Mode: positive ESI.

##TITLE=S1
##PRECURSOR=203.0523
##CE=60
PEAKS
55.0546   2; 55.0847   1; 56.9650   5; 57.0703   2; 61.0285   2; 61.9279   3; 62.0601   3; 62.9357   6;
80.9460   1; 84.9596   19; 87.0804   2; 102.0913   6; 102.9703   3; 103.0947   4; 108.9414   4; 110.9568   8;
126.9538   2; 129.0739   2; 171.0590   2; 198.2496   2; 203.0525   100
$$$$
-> Reads as calcium adduct ion (CaC6H15N2OS+). Estimated probability 0.62. RT = 660 s

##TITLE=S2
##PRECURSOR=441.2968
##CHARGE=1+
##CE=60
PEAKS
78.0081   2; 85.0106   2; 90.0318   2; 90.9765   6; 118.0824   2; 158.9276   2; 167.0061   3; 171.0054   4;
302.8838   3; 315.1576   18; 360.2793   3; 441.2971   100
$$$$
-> Ion formula probably C26H42NaO4+. RT = 683 s

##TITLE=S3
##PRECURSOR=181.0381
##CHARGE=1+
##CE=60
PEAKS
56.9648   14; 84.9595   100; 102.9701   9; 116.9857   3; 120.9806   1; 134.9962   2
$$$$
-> Reads as inorganic or metal-containing ion. Estimated probability 0.80. RT = 677 s

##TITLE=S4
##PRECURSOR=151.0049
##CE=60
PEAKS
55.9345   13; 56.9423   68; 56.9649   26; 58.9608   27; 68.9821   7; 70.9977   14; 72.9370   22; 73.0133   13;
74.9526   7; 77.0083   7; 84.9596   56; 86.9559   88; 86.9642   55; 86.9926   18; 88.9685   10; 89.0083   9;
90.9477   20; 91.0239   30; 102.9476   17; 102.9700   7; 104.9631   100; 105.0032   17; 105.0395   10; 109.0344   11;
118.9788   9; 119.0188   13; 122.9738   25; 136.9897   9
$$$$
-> Reads as inorganic or metal-containing ion. Estimated probability 0.80. The spectrum may be mixed. RT = 653 s

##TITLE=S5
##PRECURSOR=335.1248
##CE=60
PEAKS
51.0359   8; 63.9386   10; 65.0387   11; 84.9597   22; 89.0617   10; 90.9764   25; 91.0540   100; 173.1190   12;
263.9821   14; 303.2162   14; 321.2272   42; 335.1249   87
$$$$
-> [M+Na]+ of C19H20O4; probably Benzyl butyl phthalate, CCCCOC(=O)c1ccccc1C(=O)OCc1ccccc1 or a near isomer. RT = 650 s

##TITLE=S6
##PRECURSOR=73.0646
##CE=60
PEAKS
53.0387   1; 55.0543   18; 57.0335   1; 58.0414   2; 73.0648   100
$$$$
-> C4H9O+; most likely C4H8O as [M+H]+. No structure assigned. Estimated probability 0.95. RT = 681 s.
Ranked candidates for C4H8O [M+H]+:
  Butanone, CCC(C)=O 29%
  2-methylpropanal, CC(C)C=O 11%
  not listed 60%
Assigned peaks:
  m/z 55.0543 C4H7+
  m/z 57.0335 C3H5O+
  m/z 73.0648 C4H9O+ precursor

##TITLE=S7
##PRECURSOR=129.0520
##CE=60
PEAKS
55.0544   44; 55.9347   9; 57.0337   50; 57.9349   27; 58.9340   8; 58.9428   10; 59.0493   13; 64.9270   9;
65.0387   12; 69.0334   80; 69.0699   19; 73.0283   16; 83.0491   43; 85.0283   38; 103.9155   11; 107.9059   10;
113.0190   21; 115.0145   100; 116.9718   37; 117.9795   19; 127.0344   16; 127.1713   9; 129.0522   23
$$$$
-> C4H10NaO3+; most likely C4H10O3 as [M+Na]+. No structure assigned. RT = 654 s

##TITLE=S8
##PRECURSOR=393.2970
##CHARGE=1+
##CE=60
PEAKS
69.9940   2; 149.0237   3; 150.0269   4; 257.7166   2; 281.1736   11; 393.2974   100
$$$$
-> C22H42NaO4+; most likely C22H42O4 as [M+Na]+. No structure assigned. RT = 664 s

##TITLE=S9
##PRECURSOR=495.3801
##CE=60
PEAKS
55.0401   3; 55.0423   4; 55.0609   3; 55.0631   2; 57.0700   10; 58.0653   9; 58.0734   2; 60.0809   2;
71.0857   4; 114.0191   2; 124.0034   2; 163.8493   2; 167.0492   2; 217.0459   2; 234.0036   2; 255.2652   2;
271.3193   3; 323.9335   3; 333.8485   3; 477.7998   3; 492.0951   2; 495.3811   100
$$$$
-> By mass alone: 71.0857 C5H11+, 60.0809 C3H10N+, 58.0653 C3H8N+, 57.0700 C4H9+. No formula scored well. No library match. RT = 656 s

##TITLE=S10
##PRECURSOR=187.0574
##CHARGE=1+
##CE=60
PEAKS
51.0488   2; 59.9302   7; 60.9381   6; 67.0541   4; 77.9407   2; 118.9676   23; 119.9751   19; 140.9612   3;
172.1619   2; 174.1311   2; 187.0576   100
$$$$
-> Reads as inorganic or metal-containing ion. Estimated probability 0.80. RT = 657 s

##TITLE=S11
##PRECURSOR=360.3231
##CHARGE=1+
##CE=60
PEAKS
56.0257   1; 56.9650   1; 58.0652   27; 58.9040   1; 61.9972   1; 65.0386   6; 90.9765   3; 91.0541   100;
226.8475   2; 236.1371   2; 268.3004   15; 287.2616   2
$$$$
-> Tentatively the lipid FA 22:1 amide (C22H43NO, [M+Na]+). This ion alone may not settle the call. Estimated probability 0.91. RT = 681 s.
Assigned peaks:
  m/z 58.0652 C3H8N+
  m/z 65.0386 C5H5+
  m/z 91.0541 C7H7+
  m/z 268.3004 C18H38N+

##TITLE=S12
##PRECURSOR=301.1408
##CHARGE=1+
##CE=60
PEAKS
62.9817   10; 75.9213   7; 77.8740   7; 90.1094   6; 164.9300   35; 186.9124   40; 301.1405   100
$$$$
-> The ion is C16H22NaO4+. This ion alone may not settle the call. RT = 685 s

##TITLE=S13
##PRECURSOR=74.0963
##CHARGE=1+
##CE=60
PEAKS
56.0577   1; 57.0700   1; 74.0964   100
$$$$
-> The ion is C4H12N+. Possibly formed in the source. Estimated probability 0.98. RT = 679 s.
Assigned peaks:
  m/z 57.0700 C4H9+
  m/z 74.0964 C4H12N+ precursor

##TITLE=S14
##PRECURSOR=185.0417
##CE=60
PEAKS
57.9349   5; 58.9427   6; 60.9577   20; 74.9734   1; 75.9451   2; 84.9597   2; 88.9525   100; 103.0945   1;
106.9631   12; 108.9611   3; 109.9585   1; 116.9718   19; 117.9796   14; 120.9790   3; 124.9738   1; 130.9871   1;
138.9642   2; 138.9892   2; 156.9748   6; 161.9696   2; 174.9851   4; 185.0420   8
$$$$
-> Reads as inorganic or metal-containing ion. Estimated probability 0.80. The spectrum may be mixed. RT = 665 s

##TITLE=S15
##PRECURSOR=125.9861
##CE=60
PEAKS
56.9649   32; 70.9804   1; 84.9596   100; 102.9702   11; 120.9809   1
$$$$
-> Reads as calcium adduct ion (CaC3H4NO2+). Estimated probability 0.65. RT = 656 s

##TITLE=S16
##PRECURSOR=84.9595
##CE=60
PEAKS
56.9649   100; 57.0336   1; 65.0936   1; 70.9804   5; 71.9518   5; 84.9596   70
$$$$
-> Reads as inorganic or metal-containing ion. Estimated probability 0.80. RT = 652 s

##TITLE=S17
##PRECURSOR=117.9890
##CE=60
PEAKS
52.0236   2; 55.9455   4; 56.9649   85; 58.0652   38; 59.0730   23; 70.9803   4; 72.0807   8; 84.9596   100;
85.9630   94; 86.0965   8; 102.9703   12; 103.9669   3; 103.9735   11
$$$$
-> Reads as inorganic or metal-containing ion. Estimated probability 0.80. RT = 654 s

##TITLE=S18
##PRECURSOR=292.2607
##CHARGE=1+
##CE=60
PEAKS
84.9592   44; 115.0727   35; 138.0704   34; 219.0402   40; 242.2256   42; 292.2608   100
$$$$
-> The ion is C17H35NNaO+. This ion alone may not settle the call. Some main peaks are unassigned, so the spectrum may be mixed. RT = 647 s

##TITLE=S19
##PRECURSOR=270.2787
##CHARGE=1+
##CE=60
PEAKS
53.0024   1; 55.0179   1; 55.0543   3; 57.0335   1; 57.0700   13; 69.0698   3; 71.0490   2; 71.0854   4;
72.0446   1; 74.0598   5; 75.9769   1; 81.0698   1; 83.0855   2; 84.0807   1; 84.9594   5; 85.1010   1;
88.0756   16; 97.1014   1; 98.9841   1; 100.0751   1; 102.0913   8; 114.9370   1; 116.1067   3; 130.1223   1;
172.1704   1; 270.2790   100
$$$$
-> Tentatively Heptadecanamide, CCCCCCCCCCCCCCCCC(N)=O or a related isomer (C17H35NO, [M+H]+). Class: Fatty Acyls. Estimated probability 0.57. RT = 648 s.
Ranked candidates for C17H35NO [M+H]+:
  Heptadecanamide, CCCCCCCCCCCCCCCCC(N)=O 57%
  not listed 43%
Assigned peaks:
  m/z 55.0179 C3H3O+
  m/z 55.0543 C4H7+
  m/z 57.0335 C3H5O+
  m/z 57.0700 C4H9+
  m/z 69.0698 C5H9+
  m/z 71.0490 C4H7O+
  m/z 71.0854 C5H11+
  m/z 72.0446 C3H6NO+
  m/z 74.0598 C3H8NO+
  m/z 81.0698 C6H9+
  m/z 83.0855 C6H11+
  m/z 84.0807 C5H10N+
  m/z 85.1010 C6H13+
  m/z 88.0756 C4H10NO+
  m/z 97.1014 C7H13+
  m/z 100.0751 C5H10NO+
  m/z 102.0913 C5H12NO+
  m/z 116.1067 C6H14NO+
  m/z 130.1223 C7H16NO+
  m/z 172.1704 C10H22NO+
  m/z 270.2790 C17H36NO+ precursor

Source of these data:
Species: Quercus ilex
Instrument: Thermo Q Exactive Orbitrap
Treatment: control (watered, not inoculated)
Time: day 12
Material: leaf
Method: positive mode
Run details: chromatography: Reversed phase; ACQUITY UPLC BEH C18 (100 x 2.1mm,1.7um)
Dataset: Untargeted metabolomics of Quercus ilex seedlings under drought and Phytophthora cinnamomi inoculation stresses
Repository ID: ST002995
